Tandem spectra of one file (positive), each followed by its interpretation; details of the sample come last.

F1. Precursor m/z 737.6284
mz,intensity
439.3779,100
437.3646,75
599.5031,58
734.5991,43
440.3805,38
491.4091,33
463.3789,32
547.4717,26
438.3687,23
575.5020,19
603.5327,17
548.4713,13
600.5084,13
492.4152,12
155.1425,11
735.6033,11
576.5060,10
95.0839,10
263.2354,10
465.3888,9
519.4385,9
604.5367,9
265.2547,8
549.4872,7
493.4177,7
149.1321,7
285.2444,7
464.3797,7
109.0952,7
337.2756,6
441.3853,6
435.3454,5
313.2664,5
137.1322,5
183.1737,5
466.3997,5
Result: Tentative composition C45H85O7+. Observed at 785 s.

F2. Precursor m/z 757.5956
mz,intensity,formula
757.5952,100,C45H82NaO7+ precursor
319.2249,12,C18H32NaO3+
321.2416,6,C20H33O3+
501.3533,5,C29H50NaO5+
641.5150,4,
473.3206,4,
437.3605,4,
755.5797,3,
439.3799,3,
320.2333,2,C20H32O3+•
642.5203,2,
529.3895,2,
477.3603,2,
585.4452,2,
474.3248,1,
440.3729,1,
475.3445,1,
530.3890,1,
633.9707,1,
476.3415,1,
613.4808,1,C37H66NaO5+
Result: Tentative composition C45H82NaO7+. Observed at 780 s.

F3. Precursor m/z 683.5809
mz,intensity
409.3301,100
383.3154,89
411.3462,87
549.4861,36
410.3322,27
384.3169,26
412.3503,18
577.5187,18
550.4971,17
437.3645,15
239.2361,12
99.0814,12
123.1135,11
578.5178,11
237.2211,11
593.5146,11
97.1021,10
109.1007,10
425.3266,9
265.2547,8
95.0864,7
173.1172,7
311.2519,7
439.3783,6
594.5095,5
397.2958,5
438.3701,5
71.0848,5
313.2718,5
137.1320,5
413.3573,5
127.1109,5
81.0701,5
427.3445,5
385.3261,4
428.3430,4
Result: Fragments with one fitting formula: 173.1172 C9H17O3+, 109.1007 C8H13+. Formula candidates: C41H79O7+ 0.37. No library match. Observed at 731 s.

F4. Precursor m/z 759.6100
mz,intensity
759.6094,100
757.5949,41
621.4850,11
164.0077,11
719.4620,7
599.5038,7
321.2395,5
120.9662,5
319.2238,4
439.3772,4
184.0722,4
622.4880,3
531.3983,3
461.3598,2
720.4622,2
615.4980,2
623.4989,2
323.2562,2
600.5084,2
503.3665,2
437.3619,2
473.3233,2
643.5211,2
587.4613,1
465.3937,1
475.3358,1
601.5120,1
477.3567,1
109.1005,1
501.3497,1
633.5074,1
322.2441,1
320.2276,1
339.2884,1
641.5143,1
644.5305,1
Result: Composition C45H84NaO7+; not identified further. Another ion of the same compound would help confirm this. Observed at 789 s.

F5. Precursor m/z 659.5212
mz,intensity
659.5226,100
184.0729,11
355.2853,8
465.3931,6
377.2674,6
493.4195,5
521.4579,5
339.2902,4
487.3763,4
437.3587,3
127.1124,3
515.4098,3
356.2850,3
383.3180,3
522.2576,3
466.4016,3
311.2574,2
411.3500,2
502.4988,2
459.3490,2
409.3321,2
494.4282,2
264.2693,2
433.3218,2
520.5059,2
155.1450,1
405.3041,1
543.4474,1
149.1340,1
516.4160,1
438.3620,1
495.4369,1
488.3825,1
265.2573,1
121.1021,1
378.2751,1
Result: Formula: undetermined. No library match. Observed at 790 s.

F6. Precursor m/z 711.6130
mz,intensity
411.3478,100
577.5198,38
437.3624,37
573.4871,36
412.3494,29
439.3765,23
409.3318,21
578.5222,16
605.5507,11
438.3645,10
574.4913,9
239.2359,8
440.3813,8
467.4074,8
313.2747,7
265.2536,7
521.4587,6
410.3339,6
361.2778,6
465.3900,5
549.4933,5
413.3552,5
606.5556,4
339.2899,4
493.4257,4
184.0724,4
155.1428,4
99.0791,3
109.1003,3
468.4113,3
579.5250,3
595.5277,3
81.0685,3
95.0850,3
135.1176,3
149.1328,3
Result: Tentative composition C43H83O7+. Observed at 787 s.

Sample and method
Source given for the study: food metagenome
Mass spectrometer: maXis
Food category: beverage_nonalcoholic
Method: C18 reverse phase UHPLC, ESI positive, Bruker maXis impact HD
Extract: ethanol-water (9:1)
Setting: liquid
Material: beverage
Dataset: GFOP - Food - Beverage - Data set 1
Tags: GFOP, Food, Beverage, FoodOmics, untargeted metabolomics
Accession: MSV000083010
